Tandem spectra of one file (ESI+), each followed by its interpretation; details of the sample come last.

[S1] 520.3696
strong (>30%): 175.134 [C9H19O3+] 191.179 319.225 [C20H31O3+] 485.328 [C30H45O5+ (loss of H2O + NH3)] 485.349 503.335 [C30H47O6+ (loss of NH3)] 503.372 520.364 [precursor]
medium (5-30%): 109.102 [C8H13+] 117.090 [C6H13O2+] 137.104 149.132 204.151 233.181 315.267 [C22H35O+] 467.307 467.349 504.342
ID: Ion formula probably C30H50NO6+. This scan alone may not settle the call. RT = 10.1 min

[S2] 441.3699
strong (>30%): 423.362 [C30H47O+ (loss of H2O)] 441.371 [precursor]
medium (5-30%): 109.102 [C8H13+] 121.101 123.117 137.130 147.116 [C11H15+] 149.132 177.162 [C13H21+] 189.163 191.179 303.268 [C21H35O+ (loss of C9H14O)] 381.315 [C27H41O+ (loss of C3H8O)] 405.328 405.347 [C30H45+ (loss of 2 H2O)] 423.325 424.333 424.366
ID: C30H49O2+; most likely C30H48O2 as [M+H]+. No structure assigned. Class: Prenol lipids. RT = 11.0 min

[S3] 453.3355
strong (>30%): 453.334 [precursor]
medium (5-30%): 149.130 315.229 [C21H31O2+ (loss of C9H14O)] 417.324 435.323 [C30H43O2+ (loss of H2O)] 436.332 437.344
weak (<5%): 109.102 [C8H13+] 175.108 175.148 [C13H19+] 205.154 215.140 [C15H19O+] 215.174 219.171 233.154 [C15H21O2+] 407.331 [C29H43O+ (loss of CH2O2)] 425.335 437.295
ID: Ion formula probably C30H45O3+. RT = 10.0 min

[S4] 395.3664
strong (>30%): 395.366 [precursor]
medium (5-30%): 81.070 [C6H9+] 95.086 [C7H11+] 133.101 [C10H13+] 145.101 [C11H13+] 147.116 [C11H15+] 159.117 [C12H15+] 173.132 [C13H17+] 255.209 [C19H27+ (loss of C10H20)]
weak (<5%): 107.085 [C8H11+] 109.101 [C8H13+] 123.115 161.132 199.148 [C15H19+ (loss of C14H28)] 213.162 [C16H21+ (loss of C13H26)] 227.180 [C17H23+ (loss of C12H24)] 241.194 [C18H25+ (loss of C11H22)] 275.273 [C20H35+ (loss of C9H12)]
ID: Ion formula probably C29H47+. Class: Steroids and steroid derivatives. RT = 11.1 min.
Chance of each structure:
  Ikshusterol, CCC(CCC(C)C1CCC2C3C(O)C=C4CC(O)CCC4(C)C3CCC12C)C(C)C as [M+H-2H2O]+: 0.19
  Stigmast-4-ene-3,6-diol, CCC(CCC(C)C1CCC2C3CC(O)C4=CC(O)CCC4(C)C3CCC12C)C(C)C as [M+H-2H2O]+: 0.04
  CCC(CCC(C)C1CCC2C3C=CC4=CC=CCC4(C)C3CCC12C)C(C)C as [M+H]+: 0.04
  other: 0.73

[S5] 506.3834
strong (>30%): 471.347 [C30H47O4+ (loss of H2O + NH3)] 489.355 [C30H49O5+ (loss of NH3)] 506.384 [precursor]
medium (5-30%): 109.100 [C8H13+] 121.100 149.135 157.086 [C8H13O3+] 163.149 191.178 317.244 [C21H33O2+ (loss of C9H19NO3)] 429.333 [C28H45O3+ (loss of C2H7NO2)] 443.348 [C29H47O3+ (loss of CH5NO2)] 453.333 [C30H45O3+ (loss of 2 H2O + NH3)] 454.343 455.354 472.349 488.350 490.359
ID: Ion formula probably C30H52NO5+. RT = 10.8 min

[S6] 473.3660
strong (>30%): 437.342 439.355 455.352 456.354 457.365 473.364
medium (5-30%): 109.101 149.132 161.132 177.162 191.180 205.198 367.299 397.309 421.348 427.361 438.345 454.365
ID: Losses from the precursor: H2O to 455.352, 2 H2O to 437.342, CH2O2 to 427.361. Tentative formulas, best first: C30H49O4+ 0.80. If C30H49O4+: fragments: 455.352 C30H47O3+, 437.342 C30H45O2+, 397.309 C27H41O2+, 367.299 C26H39O+, 177.162 C13H21+, 109.101 C8H13+. RT = 11.0 min

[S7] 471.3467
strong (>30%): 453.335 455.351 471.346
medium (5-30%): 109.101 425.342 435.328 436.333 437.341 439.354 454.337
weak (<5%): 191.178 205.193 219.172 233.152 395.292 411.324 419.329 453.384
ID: Ion formula C30H47O4+; adduct and structure open. RT = 10.0 min

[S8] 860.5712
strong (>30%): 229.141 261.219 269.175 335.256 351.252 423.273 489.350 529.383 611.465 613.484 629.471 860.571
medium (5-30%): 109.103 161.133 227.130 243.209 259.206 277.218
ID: By mass alone: 109.103 C8H13+. RT = 10.9 min

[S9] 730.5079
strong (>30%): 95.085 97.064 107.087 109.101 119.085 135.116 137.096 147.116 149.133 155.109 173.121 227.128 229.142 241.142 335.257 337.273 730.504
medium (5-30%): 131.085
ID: By mass alone: 107.087 C8H11+. Tentative formulas, best first: C39H72NO11+ 0.16. RT = 10.8 min

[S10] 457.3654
strong (>30%): 397.309 [C27H41O2+ (loss of C3H8O)] 439.356 [C30H47O2+ (loss of H2O)] 457.364 [precursor]
medium (5-30%): 121.101 175.147 [C13H19+] 189.164 201.164 [C15H21+] 219.173 [C15H23O+] 261.184 [C17H25O2+ (loss of C13H24O)] 398.311 421.345 [C30H45O+ (loss of 2 H2O)] 423.324 [C29H43O2+ (loss of CH6O)] 438.345 440.359 441.336 [C29H45O3+ (loss of CH4)]
weak (<5%): 193.156 [C13H21O+] 379.296 [C27H39O+ (loss of C3H10O2)] 422.347
ID: C30H49O3+; most likely C30H48O3 as [M+H]+. No structure assigned. RT = 10.7 min

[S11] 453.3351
strong (>30%): 453.334 [precursor]
medium (5-30%): 205.159 [C14H21O+] 243.173 [C17H23O+] 407.325 [C29H43O+ (loss of CH2O2)] 417.321 419.332 435.325 [C30H43O2+ (loss of H2O)] 436.332 437.344
weak (<5%): 109.101 [C8H13+] 123.117 135.119 163.147 177.164 [C13H21+] 187.146 [C14H19+] 205.194 [C15H25+] 229.159 [C16H21O+] 437.312
ID: Ion formula probably C30H45O3+. RT = 11.0 min

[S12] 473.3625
strong (>30%): 437.340 [C30H45O2+ (loss of 2 H2O)] 439.355 455.349 [C30H47O3+ (loss of H2O)] 456.355 457.364 473.360 [precursor]
medium (5-30%): 95.085 [C7H11+] 109.101 [C8H13+] 123.115 189.127 [C13H17O+] 189.163 191.179 201.164 [C15H21+] 397.309 [C27H41O2+ (loss of C3H8O2)] 409.344 [C29H45O+ (loss of CH2O2 + H2O)] 421.343 438.342 454.334
ID: Ion formula C30H49O4+; adduct and structure open. This scan alone may not settle the call. RT = 10.3 min

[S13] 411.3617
strong (>30%): 317.283 [C22H37O+ (loss of C7H10)] 393.278 393.349 [C29H45+ (loss of H2O)] 411.361 [precursor]
medium (5-30%): 81.071 [C6H9+] 95.086 [C7H11+] 105.070 [C8H9+] 133.103 [C10H13+] 135.116 137.132 [C10H17+] 147.116 [C11H15+] 157.102 [C12H13+] 159.117 [C12H15+] 161.132 201.162 [C15H21+] 299.272 [C22H35+ (loss of C7H12O)] 383.364 [C28H47+ (loss of CO)] 394.279
ID: Ion formula probably C29H47O+. Class: Steroids and steroid derivatives. RT = 11.1 min.
Chance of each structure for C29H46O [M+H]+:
  5-Dehydroavenasterol, CC=C(CCC(C)C1CCC2C3=CC=C4CC(O)CCC4(C)C3CCC21C)C(C)C: 0.04
  C=C(C(C)C)C1CC1C(C)C1CCC2C3CC=C4CC(O)CCC4(C)C3CCC12C: 0.04
  C=CC(CCC(C)C1CCC2C3CC=C4CC(O)CCC4(C)C3CCC12C)=C(C)C: 0.03
  other: 0.89

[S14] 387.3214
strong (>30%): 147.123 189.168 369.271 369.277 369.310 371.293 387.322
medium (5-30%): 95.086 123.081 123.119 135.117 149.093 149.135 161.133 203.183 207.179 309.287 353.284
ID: Ion formula probably C21H43N2O4+. This ion alone may not settle the call. RT = 10.2 min

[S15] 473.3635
strong (>30%): 437.337 [C30H45O2+ (loss of 2 H2O)] 439.352 455.351 [C30H47O3+ (loss of H2O)] 456.353 457.366 473.363 [precursor]
medium (5-30%): 191.181 203.179 205.194 [C15H25+] 207.174 [C14H23O+] 291.197 [C18H27O3+ (loss of C12H22O)] 303.194 [C19H27O3+ (loss of C11H22O)] 397.305 [C27H41O2+ (loss of C3H8O2)] 419.328 [C30H43O+ (loss of 3 H2O)] 421.342 438.343
weak (<5%): 163.147 217.197 [C16H25+]
ID: C30H49O4+; most likely C30H48O4 as [M+H]+. No structure assigned. This scan alone may not settle the call. RT = 10.7 min.
Chance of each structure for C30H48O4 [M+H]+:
  Wilfolic acid C, CC1C(=O)C(O)CC2C1(C)CCC1C2(C)CCC2(C)C3CC(C)(C(=O)O)CCC3(C)CCC12C: 0.16
  other: 0.84

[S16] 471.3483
strong (>30%): 411.325 [C28H43O2+ (loss of C2H4O2)] 435.325 [C30H43O2+ (loss of 2 H2O)] 437.340 453.335 [C30H45O3+ (loss of H2O)] 454.338 455.350 471.347 [precursor]
medium (5-30%): 109.102 [C8H13+] 135.117 163.150 177.163 [C13H21+] 191.177 205.159 [C14H21O+] 367.300 [C26H39O+ (loss of C4H8O3)] 395.293 [C27H39O2+ (loss of C3H8O2)] 419.329 425.334 436.327
ID: C30H47O4+; most likely C30H46O4 as [M+H]+. No structure assigned. RT = 10.9 min

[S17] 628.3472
strong (>30%): 95.086 [C7H11+] 107.049 [C7H7O+] 121.064 [C8H9O+] 123.080 [C8H11O+] 135.080 [C9H11O+] 145.101 [C11H13+] 147.080 [C10H11O+] 149.096 [C10H13O+] 159.080 [C11H11O+] 161.095 [C11H13O+] 173.096 [C12H13O+] 185.095 [C13H13O+] 211.112 [C15H15O+] 239.142 [C17H19O+] 309.146 [C20H21O3+] 311.163 [C20H23O3+] 345.168 [C20H25O5+]
medium (5-30%): 93.070 [C7H9+]
ID: Ion formula probably C35H50NO9+. RT = 10.1 min

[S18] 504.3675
strong (>30%): 289.251 [C20H33O+]
medium (5-30%): 163.075 [C10H11O2+] 191.179 199.095 [C10H15O4+] 205.195 [C15H25+] 261.255 [C19H33+] 290.255 451.328 469.331 [C30H45O4+ (loss of H2O + NH3)] 470.334 487.342 [C30H47O5+ (loss of NH3)] 488.348 504.367 [precursor]
weak (<5%): 133.101 187.146 201.161 271.242 [C20H31+] 369.315
ID: Ion formula probably C30H50NO5+. RT = 10.5 min

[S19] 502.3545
strong (>30%): 467.312 [C30H43O4+ (loss of H2O + NH3)] 467.343 485.323 [C30H45O5+ (loss of NH3)] 502.353 [precursor]
medium (5-30%): 191.180 201.164 [C15H21+] 233.155 [C15H21O2+] 407.322 425.306 [C28H41O3+ (loss of C2H7NO2)] 425.346 443.316 [C28H43O4+ (loss of C2H5NO)] 449.307 [C30H41O3+ (loss of 2 H2O + NH3)] 449.335 457.336 468.318 468.346 484.312 486.327
ID: Ion formula probably C30H48NO5+. RT = 10.5 min

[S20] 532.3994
strong (>30%): 437.337 [C30H45O2+ (loss of C2H9NO3)] 455.350 [C30H47O3+ (loss of C2H7NO2)] 481.365 497.360 [C32H49O4+ (loss of H2O + NH3)]
medium (5-30%): 109.101 [C8H13+] 121.101 133.102 [C10H13+] 147.117 [C11H15+] 187.148 [C14H19+] 403.332 [C30H43+ (loss of C2H11NO5)] 421.346 [C30H45O+ (loss of C2H9NO4)] 438.341 439.323 [C29H43O3+ (loss of C3H11NO2)] 456.355 463.356 482.368 515.369 [C32H51O5+ (loss of NH3)] 532.402 [precursor]
ID: C32H54NO5+; most likely C32H50O5 as [M+NH4]+. No structure assigned. RT = 10.9 min

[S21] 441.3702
strong (>30%): 423.326 423.358 [C30H47O+ (loss of H2O)] 441.370 [precursor]
medium (5-30%): 109.102 [C8H13+] 159.116 [C12H15+] 163.147 187.147 [C14H19+] 189.163 191.179 201.165 [C15H21+] 203.177 205.158 [C14H21O+] 205.195 [C15H25+] 217.158 [C15H21O+] 381.312 [C27H41O+ (loss of C3H8O)] 405.350 [C30H45+ (loss of 2 H2O)] 424.328 424.362
ID: C30H49O2+; most likely C30H48O2 as [M+H]+. No structure assigned. Class: Prenol lipids. RT = 10.0 min

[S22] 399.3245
strong (>30%): 177.164 [C13H21+] 381.314 [C27H41O+ (loss of H2O)] 399.324 [precursor]
medium (5-30%): 109.101 [C8H13+] 121.102 135.117 161.133 163.148 177.124 189.136 189.164 191.140 191.175 203.181 217.195 [C16H25+ (loss of C11H18O2)] 221.194 271.204 [C19H27O+ (loss of C8H16O)] 382.310
ID: C27H43O2+; most likely C27H42O2 as [M+H]+. No structure assigned. RT = 10.3 min

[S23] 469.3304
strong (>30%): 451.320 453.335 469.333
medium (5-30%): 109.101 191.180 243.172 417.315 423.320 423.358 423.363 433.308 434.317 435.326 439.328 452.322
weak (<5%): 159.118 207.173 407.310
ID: Ion formula C30H45O4+; adduct and structure open. RT = 10.0 min

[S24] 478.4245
strong (>30%): 425.376 [C30H49O+ (loss of 2 H2O + NH3)] 443.387 [C30H51O2+ (loss of H2O + NH3)] 478.423 [precursor]
medium (5-30%): 127.111 [C8H15O+] 191.179 203.181 205.194 [C15H25+] 217.196 [C16H25+] 229.193 [C17H25+] 247.205 [C17H27O+] 259.204 [C18H27O+] 424.365 426.380 442.375 444.391 460.389 460.408 461.367
ID: Tentatively Cabraleadiol, CC(C)(O)C1CCC(C)(C2CCC3(C)C2CCC2C4(C)CCC(O)C(C)(C)C4CCC23C)O1 or a related isomer (C30H52O3, [M+NH4]+). RT = 10.4 min.
Chance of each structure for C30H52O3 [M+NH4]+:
  Cabraleadiol, CC(C)(O)C1CCC(C)(C2CCC3(C)C2CCC2C4(C)CCC(O)C(C)(C)C4CCC23C)O1: 0.14
  C=C(CCC(O)C(C)(C)O)C1CCC2(C)C1CCC1C3(C)CCC(O)C(C)(C)C3CCC12C: 0.04
  Protopanaxadiol, CC(C)=CCCC(C)(O)C1CCC2(C)C1C(O)CC1C3(C)CCC(O)C(C)(C)C3CCC12C: 0.03
  other: 0.79

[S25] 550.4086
strong (>30%): 109.101 [C8H13+] 135.116 147.117 [C11H15+] 189.163 191.181 219.174 [C15H23O+] 357.275 [C24H37O2+ (loss of C8H19NO4)] 383.292 465.369 499.380 515.369 [C32H51O5+ (loss of H2O + NH3)]
medium (5-30%): 95.087 [C7H11+] 121.100 161.133 175.149 [C13H19+] 223.166 [C14H23O2+] 439.351 [C30H47O2+ (loss of C2H9NO4)] 500.380
ID: Ion formula probably C32H56NO6+. RT = 10.6 min.
Chance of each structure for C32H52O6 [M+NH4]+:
  alisol A 24-acetate, CC(=O)OC(C(O)CC(C)C1=C2CC(O)C3C4(C)CCC(=O)C(C)(C)C4CCC3(C)C2(C)CC1)C(C)(C)O: 0.13
  other: 0.87

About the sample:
Source given for the study: eudicotyledons
Mass spectrometer: Maxis II q-TOF
Preparation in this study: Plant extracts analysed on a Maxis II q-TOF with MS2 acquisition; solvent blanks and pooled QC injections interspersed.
Title: Various plant parts
